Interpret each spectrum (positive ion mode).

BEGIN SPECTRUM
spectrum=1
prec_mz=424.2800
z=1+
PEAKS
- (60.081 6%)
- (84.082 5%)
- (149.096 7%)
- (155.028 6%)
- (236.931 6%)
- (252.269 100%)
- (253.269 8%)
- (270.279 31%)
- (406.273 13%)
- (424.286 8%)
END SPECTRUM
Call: Ion C20H43NO6P+, likely [M+H]+ of C20H42NO6P; structure open. Estimated probability 0.88. Retention time: 6.0 min.
Annotated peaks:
  m/z 60.081 C3H10N+
  m/z 84.082 C5H10N+
  m/z 149.096 C10H13O+
  m/z 252.269 C17H34N+
  m/z 270.279 C17H36NO+
  m/z 406.273 C20H41NO5P+ (H2O lost)
  m/z 424.286 C20H43NO6P+ precursor

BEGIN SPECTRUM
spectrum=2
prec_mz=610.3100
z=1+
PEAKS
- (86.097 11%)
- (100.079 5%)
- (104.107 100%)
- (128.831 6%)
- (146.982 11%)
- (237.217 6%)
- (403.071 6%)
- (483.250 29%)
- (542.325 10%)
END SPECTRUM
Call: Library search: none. Candidate ion formulas, none certain: C31H45N3NaO8+ (70% of fragment height). Small ions: 104.107 C5H14NO+, 86.097 C5H12N+. Commonly read as 104.107 (choline), though other structures fit. Retention time: 5.9 min.

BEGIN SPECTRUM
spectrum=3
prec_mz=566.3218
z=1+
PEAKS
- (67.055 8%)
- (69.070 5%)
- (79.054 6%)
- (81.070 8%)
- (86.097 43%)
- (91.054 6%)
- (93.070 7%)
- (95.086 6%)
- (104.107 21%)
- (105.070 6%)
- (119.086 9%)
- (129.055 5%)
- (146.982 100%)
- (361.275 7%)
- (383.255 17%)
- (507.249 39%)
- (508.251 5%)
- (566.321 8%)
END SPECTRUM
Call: Ion C28H50NNaO7P+, likely [M+Na]+ of C28H50NO7P; structure open. Estimated probability 0.98. Retention time: 5.9 min.
Annotated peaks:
  m/z 67.055 C5H7+
  m/z 69.070 C5H9+
  m/z 79.054 C6H7+
  m/z 81.070 C6H9+
  m/z 86.097 C5H12N+
  m/z 91.054 C7H7+
  m/z 93.070 C7H9+
  m/z 95.086 C7H11+
  m/z 104.107 C5H14NO+
  m/z 105.070 C8H9+
  m/z 119.086 C9H11+
  m/z 129.055 C6H9O3+
  m/z 146.982 C2H5NaO4P+
  m/z 361.275 C23H37O3+
  m/z 507.249 C25H41NaO7P+ (C3H9N lost)
  m/z 566.321 C28H50NNaO7P+ precursor

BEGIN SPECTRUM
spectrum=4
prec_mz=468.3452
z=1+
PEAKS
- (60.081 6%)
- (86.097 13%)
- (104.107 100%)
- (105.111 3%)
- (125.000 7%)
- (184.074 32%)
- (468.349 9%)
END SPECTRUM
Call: Probably LPC O-15:0, C23H50NO6P, as [M+H]+. Estimated probability 0.83. Retention time: 6.0 min.
Annotated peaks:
  m/z 60.081 C3H10N+
  m/z 86.097 C5H12N+
  m/z 104.107 C5H14NO+
  m/z 125.000 C2H6O4P+
  m/z 184.074 C5H15NO4P+
  m/z 468.349 C23H51NO6P+ precursor

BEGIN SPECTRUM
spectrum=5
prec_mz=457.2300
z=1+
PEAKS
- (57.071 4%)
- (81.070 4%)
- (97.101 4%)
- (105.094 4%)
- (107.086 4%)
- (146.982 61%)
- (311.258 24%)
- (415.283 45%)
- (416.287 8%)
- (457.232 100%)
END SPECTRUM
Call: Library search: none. Formula: undetermined. Small ions: 107.086 C8H11+, 97.101 C7H13+, 81.070 C6H9+, 57.071 C4H9+. Retention time: 5.8 min.

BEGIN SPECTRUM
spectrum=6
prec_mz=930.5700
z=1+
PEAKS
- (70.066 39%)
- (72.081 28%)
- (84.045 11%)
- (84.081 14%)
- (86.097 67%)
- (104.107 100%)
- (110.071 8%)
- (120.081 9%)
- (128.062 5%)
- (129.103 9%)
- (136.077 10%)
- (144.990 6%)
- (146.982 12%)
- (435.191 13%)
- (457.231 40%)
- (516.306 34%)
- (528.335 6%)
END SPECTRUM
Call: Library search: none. Formula: undetermined. Small ions: 136.077 C8H10NO+, 120.081 C8H10N+, 110.071 C5H8N3+, 104.107 C5H14NO+, 86.097 C5H12N+, 84.081 C5H10N+, 84.045 C4H6NO+, 72.081 C4H10N+, 70.066 C4H8N+. Commonly read as 104.107 (choline), 86.097 (leucine or isoleucine immonium), 70.066 (proline immonium), though other structures fit. Retention time: 5.8 min.

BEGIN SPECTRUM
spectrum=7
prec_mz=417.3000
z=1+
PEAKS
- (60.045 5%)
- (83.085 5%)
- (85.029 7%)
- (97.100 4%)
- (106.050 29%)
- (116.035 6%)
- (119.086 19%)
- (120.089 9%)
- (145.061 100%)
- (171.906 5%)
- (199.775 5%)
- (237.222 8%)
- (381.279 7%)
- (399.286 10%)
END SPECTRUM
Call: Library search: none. Formula: undetermined. Small ions: 145.061 C5H9N2O3+, 119.086 C9H11+, 116.035 C4H6NO3+, 106.050 C3H8NO3+, 85.029 C4H5O2+, 83.085 C6H11+. Retention time: 6.0 min.

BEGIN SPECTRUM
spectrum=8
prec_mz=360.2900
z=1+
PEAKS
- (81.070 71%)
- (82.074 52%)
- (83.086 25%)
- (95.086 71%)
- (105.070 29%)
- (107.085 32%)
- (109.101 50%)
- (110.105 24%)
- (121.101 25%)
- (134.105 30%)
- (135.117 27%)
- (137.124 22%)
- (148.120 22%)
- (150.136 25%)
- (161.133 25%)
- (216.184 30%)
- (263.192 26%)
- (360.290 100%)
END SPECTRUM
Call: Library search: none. Formula: undetermined. Small ions: 161.133 C12H17+, 135.117 C10H15+, 121.101 C9H13+, 109.101 C8H13+, 107.085 C8H11+, 105.070 C8H9+, 95.086 C7H11+, 83.086 C6H11+, 81.070 C6H9+. Retention time: 5.8 min.

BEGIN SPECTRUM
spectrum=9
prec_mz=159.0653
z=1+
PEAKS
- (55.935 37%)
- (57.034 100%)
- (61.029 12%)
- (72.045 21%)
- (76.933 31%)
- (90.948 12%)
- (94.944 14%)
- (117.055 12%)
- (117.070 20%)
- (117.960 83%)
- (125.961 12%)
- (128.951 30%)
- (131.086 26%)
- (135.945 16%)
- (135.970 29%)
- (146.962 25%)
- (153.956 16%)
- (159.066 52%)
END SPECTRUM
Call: Ion C7H11O4+, likely [M+H]+ of C7H10O4; structure open. Retention time: 5.8 min.

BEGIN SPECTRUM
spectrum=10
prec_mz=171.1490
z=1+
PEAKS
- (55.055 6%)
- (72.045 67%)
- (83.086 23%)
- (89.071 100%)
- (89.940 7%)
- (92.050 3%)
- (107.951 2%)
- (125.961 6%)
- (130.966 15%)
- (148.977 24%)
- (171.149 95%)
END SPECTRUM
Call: Ion C9H19N2O+, likely [M+H]+ of C9H18N2O; structure open. Estimated probability 0.89. Retention time: 5.9 min.
Possible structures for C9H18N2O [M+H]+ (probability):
  3-Cyclohexyl-1,1-dimethylurea, CN(C)C(=O)NC1CCCCC1 0.28
  none of these 0.72
Annotated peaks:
  m/z 55.055 C4H7+
  m/z 72.045 C3H6NO+ (C6H13N lost)
  m/z 83.086 C6H11+ (C3H8N2O lost)
  m/z 89.071 C3H9N2O+ (C6H10 lost)
  m/z 171.149 C9H19N2O+ precursor

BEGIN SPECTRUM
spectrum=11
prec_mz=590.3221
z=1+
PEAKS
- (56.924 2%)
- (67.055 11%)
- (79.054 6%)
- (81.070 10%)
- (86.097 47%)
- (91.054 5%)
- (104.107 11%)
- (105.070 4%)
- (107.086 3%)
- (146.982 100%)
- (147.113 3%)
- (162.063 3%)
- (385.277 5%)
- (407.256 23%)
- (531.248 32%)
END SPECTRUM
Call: A weak lead: LPC 22:6, C30H50NO7P, [M+Na]+. Estimated probability 0.59. Retention time: 5.9 min.
Annotated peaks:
  m/z 67.055 C5H7+
  m/z 79.054 C6H7+
  m/z 81.070 C6H9+
  m/z 86.097 C5H12N+
  m/z 91.054 C7H7+
  m/z 104.107 C5H14NO+
  m/z 105.070 C8H9+
  m/z 146.982 C2H5NaO4P+
  m/z 531.248 C27H41NaO7P+ (C3H9N lost)

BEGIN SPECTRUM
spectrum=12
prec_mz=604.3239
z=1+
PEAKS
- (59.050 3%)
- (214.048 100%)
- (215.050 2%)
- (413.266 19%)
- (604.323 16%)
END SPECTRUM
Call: Ion C34H47NNaO7+, likely [M+Na]+ of C34H47NO7; structure open. Estimated probability 0.83. Retention time: 5.8 min.
Possible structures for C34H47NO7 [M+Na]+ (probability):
  CC(CCC(=O)O)C1CCC2C3C(O)CC4CC(OC(=O)CC5C(=O)Nc6ccccc65)CCC4(C)C3CC(O)C12C (in silico) 0.20
  none of these 0.80
Annotated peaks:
  m/z 214.048 C10H9NNaO3+
  m/z 413.266 C24H38NaO4+
  m/z 604.323 C34H47NNaO7+ precursor

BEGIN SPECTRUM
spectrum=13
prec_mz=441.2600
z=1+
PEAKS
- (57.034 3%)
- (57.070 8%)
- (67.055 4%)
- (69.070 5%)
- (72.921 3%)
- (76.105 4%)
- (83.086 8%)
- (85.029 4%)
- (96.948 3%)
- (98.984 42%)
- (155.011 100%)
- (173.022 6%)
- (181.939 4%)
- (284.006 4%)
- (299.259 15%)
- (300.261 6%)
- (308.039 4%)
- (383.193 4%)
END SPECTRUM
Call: A weak lead: LPG O-14:1, C20H41O8P, [M+H]+. Estimated probability 0.61. Retention time: 6.0 min.
Annotated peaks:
  m/z 57.070 C4H9+
  m/z 67.055 C5H7+
  m/z 69.070 C5H9+
  m/z 83.086 C6H11+
  m/z 98.984 H4O4P+
  m/z 155.011 C3H8O5P+
  m/z 173.022 C3H10O6P+
  m/z 299.259 C18H35O3+

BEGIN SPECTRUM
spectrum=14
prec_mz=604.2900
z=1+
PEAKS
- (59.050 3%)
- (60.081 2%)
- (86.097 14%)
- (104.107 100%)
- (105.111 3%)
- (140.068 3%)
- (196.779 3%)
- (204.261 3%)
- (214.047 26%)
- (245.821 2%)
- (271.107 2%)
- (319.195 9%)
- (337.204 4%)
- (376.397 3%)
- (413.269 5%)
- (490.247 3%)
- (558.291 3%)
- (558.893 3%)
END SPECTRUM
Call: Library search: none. Formula: undetermined. Small ions: 104.107 C5H14NO+, 86.097 C5H12N+. Commonly read as 104.107 (choline), though other structures fit. Retention time: 6.0 min.

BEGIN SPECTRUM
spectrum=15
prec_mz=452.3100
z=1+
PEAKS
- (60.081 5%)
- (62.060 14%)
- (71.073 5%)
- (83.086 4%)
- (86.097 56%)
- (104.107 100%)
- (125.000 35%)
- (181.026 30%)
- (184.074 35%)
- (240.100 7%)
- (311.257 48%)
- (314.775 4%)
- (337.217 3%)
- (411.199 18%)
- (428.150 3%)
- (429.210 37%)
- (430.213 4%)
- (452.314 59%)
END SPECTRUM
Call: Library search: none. Formula: undetermined. Small ions: 104.107 C5H14NO+, 86.097 C5H12N+, 62.060 C2H8NO+. Commonly read as 104.107 (choline), though other structures fit. Retention time: 5.8 min.

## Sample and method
Sample origin: Mus musculus
MS platform: Q Exactive
Preparation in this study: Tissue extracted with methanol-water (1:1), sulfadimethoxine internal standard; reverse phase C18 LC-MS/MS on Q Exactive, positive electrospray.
Run details: material: caecum; method: reverse phase C18, positive ESI, Q Exactive; extract: methanol-water (1:1)
Data set: ABX 3D Mouse Plates 1-16
Repository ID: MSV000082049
